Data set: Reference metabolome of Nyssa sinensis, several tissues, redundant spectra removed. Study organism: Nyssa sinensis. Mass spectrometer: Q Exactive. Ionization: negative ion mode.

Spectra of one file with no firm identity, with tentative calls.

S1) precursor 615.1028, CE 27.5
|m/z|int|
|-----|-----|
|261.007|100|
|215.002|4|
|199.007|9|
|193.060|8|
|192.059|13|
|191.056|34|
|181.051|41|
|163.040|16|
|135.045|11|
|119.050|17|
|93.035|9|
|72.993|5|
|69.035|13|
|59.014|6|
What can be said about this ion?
Ion formula probably C25H27O16S-.
Annotated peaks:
  59.014 C2H3O2-
  69.035 C4H5O-
  72.993 C2HO3-
  93.035 C6H5O-
  119.050 C8H7O-
  135.045 C8H7O2-
  163.040 C9H7O3-
  181.051 C9H9O4-
  191.056 C7H11O6-
  199.007 C8H7O4S-
  215.002 C8H7O5S-
  261.007 C9H9O7S-

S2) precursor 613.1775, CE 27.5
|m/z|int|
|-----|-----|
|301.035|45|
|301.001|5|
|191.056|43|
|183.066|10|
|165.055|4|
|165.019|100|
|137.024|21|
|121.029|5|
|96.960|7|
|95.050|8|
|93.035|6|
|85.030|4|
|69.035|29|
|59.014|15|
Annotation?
Ion formula probably C27H33O16-.
Annotated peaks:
  59.014 C2H3O2-
  69.035 C4H5O-
  93.035 C6H5O-
  95.050 C6H7O-
  121.029 C7H5O2-
  137.024 C7H5O3-
  165.019 C8H5O4-
  183.066 C9H11O4-
  191.056 C7H11O6-
  301.035 C15H9O7-

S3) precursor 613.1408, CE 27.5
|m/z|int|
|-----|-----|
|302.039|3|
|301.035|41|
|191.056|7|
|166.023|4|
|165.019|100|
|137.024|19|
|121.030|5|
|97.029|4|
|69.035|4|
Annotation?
Ion formula probably C26H29O17-.
Annotated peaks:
  121.030 C7H5O2-
  137.024 C7H5O3-
  165.019 C8H5O4-
  191.056 C7H11O6-
  301.035 C15H9O7-

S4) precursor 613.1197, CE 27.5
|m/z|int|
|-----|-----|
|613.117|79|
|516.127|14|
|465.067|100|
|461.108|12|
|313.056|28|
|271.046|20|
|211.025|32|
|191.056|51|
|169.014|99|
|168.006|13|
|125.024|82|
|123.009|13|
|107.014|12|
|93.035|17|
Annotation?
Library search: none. Formula: undetermined. Small ions: 125.024 C6H5O3-, 93.035 C6H5O-. Possible markers: 93.035 (phenolate).

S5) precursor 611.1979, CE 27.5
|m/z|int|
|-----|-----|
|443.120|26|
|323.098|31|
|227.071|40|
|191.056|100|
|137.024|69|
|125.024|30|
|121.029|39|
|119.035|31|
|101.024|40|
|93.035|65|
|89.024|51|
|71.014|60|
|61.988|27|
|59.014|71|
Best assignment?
Ion formula probably C28H35O15-.
Annotated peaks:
  59.014 C2H3O2-
  71.014 C3H3O2-
  89.024 C3H5O3-
  93.035 C6H5O-
  101.024 C4H5O3-
  119.035 C4H7O4-
  121.029 C7H5O2-
  125.024 C6H5O3-
  137.024 C7H5O3-
  191.056 C7H11O6-
  227.071 C14H11O3-
  443.120 C19H23O12-

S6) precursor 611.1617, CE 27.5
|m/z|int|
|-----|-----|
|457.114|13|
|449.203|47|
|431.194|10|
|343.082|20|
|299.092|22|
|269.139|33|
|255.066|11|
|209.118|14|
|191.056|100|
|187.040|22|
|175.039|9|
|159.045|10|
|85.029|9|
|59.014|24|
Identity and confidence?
Ion formula probably C27H31O16-.
Annotated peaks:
  59.014 C2H3O2-
  85.029 C4H5O2-
  159.045 C10H7O2-
  187.040 C11H7O3-
  191.056 C7H11O6-
  269.139 C14H21O5-
  299.092 C17H15O5-
  457.114 C23H21O10-

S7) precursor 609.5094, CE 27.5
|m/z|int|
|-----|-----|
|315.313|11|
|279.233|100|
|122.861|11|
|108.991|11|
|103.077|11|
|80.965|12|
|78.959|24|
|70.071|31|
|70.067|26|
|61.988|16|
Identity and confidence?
Ion formula probably C37H69O6-. Much of the strong signal is not assigned to this ion.

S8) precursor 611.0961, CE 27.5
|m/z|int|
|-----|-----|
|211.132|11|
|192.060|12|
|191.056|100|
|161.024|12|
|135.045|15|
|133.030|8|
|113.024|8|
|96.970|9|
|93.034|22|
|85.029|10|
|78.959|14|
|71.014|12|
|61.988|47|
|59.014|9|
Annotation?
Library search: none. Formula: undetermined. Small ions: 113.024 C5H5O3-, 93.034 C6H5O-, 85.029 C4H5O2-, 71.014 C3H3O2-, 59.014 C2H3O2-. Possible markers: 93.034 (phenolate).
